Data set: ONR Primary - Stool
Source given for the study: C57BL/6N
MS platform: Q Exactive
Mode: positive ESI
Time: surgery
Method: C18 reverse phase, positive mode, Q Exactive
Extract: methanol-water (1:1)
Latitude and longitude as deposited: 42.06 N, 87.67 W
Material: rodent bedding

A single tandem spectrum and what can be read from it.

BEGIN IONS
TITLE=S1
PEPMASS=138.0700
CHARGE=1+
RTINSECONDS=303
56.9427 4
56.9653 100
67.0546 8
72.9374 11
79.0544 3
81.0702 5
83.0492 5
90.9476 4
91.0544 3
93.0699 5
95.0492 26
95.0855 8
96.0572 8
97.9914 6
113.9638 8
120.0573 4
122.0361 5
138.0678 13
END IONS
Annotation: Unknown.
